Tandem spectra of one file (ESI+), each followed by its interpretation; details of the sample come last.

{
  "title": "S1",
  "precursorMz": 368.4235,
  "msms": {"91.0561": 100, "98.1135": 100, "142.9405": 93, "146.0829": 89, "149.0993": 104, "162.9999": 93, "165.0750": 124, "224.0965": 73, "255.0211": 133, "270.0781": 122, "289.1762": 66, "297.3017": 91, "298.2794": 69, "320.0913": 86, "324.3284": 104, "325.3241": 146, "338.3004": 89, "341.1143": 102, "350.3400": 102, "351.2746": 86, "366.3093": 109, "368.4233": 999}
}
Ion formula probably C25H54N+. This scan alone may not settle the call. RT 694 s.

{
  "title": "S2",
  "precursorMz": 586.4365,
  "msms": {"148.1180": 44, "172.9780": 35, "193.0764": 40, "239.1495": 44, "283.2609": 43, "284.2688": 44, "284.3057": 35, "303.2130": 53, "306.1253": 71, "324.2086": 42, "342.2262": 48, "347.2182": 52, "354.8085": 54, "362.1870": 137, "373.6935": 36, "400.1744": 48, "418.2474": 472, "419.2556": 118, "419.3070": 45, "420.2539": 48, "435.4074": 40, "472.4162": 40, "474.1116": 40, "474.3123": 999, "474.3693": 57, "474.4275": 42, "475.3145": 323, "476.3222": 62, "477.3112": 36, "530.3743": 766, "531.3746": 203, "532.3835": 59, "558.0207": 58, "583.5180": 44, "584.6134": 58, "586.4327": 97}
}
C36H61NO3P+; most likely C36H60NO3P as [M+H]+. No structure assigned. (p = 0.79). RT 704 s.
Structure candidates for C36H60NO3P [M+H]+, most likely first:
- 0.11 CCCCN(CCCC)P(=O)(Oc1ccc(C(C)(C)C)cc1C(C)(C)C)Oc1ccc(C(C)(C)C)cc1C(C)(C)C (in silico)
- 0.03 CC(C)(C)c1cc(C(C)(C)C)c(OP(N)(=O)Oc2c(C(C)(C)C)cc(C(C)(C)C)cc2C(C)(C)C)c(C(C)(C)C)c1 (in silico)
- 0.86 not listed

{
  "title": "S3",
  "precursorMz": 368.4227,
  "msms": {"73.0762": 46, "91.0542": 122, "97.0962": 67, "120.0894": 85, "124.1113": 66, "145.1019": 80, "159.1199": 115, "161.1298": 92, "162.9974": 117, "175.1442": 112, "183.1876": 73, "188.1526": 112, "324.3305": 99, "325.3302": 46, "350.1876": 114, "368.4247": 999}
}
Ion formula probably C25H54N+. This scan alone may not settle the call. RT 723 s.

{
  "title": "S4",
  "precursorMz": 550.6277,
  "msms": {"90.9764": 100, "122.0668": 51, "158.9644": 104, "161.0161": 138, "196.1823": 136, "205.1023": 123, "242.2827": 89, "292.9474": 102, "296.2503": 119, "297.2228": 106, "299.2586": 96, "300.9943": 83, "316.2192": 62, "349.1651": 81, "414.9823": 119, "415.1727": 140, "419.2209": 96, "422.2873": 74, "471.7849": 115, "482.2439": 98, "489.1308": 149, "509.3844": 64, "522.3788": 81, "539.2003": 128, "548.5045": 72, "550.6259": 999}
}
Ion formula probably C38H80N+. RT 742 s.

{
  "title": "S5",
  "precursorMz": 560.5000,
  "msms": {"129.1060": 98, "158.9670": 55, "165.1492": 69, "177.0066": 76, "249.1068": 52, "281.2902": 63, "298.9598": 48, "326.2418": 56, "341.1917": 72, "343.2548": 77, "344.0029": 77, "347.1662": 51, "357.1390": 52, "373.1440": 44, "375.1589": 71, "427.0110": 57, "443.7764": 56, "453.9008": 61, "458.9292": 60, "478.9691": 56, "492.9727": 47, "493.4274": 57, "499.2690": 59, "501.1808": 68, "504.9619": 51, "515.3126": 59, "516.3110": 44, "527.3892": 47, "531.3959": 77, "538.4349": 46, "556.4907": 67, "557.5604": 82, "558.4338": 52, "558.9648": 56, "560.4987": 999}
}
The ion is C34H67NNaO3+. This ion alone may not settle the call. RT 751 s.

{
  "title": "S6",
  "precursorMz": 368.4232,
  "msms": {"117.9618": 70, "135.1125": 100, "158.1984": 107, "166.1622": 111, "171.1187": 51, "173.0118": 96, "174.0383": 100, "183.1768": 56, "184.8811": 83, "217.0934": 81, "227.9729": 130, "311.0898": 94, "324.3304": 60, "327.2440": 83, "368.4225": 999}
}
Ion formula probably C25H54N+. This scan alone may not settle the call. RT 755 s.

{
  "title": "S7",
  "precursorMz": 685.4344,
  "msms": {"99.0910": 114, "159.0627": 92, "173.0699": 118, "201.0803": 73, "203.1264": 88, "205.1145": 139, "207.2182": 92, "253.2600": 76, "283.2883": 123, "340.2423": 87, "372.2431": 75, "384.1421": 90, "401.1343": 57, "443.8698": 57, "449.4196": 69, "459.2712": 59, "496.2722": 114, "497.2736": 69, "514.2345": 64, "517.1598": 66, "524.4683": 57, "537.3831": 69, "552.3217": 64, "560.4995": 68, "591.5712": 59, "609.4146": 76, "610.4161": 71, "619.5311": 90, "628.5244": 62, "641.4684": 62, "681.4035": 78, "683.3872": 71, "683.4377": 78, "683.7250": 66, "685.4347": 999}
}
The ion is C42H63NaO4P+. This ion alone may not settle the call. RT 768 s.

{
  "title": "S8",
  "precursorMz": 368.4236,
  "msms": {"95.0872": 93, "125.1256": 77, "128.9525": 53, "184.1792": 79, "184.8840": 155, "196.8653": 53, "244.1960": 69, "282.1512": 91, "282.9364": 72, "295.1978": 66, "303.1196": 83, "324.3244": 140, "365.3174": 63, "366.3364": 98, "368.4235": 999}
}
Ion formula probably C25H54N+. This scan alone may not settle the call. RT 786 s.

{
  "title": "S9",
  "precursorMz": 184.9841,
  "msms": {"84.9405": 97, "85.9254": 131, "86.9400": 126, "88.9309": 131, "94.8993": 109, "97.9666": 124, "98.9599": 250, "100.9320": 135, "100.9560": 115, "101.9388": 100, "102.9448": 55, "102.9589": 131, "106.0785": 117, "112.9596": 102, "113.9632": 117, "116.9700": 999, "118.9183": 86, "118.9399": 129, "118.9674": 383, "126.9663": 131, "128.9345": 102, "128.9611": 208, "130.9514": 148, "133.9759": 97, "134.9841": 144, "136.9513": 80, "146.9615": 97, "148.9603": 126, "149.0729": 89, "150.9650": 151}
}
Likely inorganic or metal-containing ion. This scan alone may not settle the call. (p = 0.74). RT 805 s.

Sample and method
Organism listed for the study: Homo sapiens
MS platform: maXis
Preparation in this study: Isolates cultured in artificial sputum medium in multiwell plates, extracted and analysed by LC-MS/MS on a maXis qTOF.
Medium: artificial sputum medium
Material: culture
Data set: CF Strains ASM Media
